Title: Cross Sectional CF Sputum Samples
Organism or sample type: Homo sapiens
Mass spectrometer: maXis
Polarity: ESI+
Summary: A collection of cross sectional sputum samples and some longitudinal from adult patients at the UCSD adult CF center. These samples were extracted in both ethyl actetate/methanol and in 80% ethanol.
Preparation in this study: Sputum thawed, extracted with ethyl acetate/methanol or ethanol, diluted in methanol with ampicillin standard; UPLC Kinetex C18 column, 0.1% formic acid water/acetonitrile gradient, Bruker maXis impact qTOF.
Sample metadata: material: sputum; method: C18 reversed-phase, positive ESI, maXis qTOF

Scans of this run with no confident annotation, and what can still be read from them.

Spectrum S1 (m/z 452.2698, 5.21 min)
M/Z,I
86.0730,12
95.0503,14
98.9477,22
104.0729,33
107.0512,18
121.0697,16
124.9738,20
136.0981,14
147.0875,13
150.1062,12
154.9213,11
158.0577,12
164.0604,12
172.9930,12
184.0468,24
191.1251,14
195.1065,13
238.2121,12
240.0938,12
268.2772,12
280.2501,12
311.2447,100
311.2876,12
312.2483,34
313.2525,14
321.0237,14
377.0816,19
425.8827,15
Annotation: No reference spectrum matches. No confident formula.

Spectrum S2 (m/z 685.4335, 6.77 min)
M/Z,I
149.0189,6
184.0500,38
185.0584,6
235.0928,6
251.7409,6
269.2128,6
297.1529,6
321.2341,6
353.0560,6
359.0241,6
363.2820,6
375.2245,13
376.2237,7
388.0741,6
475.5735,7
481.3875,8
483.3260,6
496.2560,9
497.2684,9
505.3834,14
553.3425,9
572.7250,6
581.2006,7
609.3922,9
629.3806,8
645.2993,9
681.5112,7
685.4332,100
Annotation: Best ion formula, uncertain: C42H63NaO4P+. This ion alone may not settle the call.

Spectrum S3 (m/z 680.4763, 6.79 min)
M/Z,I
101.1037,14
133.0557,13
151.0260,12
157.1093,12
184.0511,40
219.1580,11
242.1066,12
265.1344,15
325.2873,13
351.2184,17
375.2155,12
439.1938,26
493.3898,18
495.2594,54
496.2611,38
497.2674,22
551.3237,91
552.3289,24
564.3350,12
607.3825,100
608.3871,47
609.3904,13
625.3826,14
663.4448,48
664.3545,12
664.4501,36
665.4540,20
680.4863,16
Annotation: Best ion formula, uncertain: C42H67NO4P+. A better scan would help confirm this.

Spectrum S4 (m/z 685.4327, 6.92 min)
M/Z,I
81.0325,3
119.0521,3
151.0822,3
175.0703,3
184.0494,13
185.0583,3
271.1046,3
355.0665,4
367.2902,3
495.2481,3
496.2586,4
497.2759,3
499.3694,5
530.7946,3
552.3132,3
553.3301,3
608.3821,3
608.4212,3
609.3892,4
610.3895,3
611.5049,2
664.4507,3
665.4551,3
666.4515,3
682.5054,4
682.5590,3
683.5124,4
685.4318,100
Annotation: Best ion formula, uncertain: C42H63NaO4P+. This ion alone may not settle the call.

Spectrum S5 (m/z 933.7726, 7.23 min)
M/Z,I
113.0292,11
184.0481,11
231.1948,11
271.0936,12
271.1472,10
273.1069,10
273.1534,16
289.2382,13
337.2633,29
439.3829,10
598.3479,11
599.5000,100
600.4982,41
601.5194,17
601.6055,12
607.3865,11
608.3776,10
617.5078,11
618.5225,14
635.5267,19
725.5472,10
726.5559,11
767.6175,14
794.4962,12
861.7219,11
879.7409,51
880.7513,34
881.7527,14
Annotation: Best ion formula, uncertain: C57H105O9+.
Fragment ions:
  880.7513: C57H100O6+•
  879.7409: C57H99O6+ (loss of 3 H2O)
  861.7219: C53H97O8+ (loss of C4H8O)
  635.5267: C39H71O6+
  618.5225: C39H70O5+•
  601.5194: C39H69O4+
  599.5000: C39H67O4+
  289.2382: C16H33O4+
  271.1472: C21H19+
  231.1948: C13H27O3+
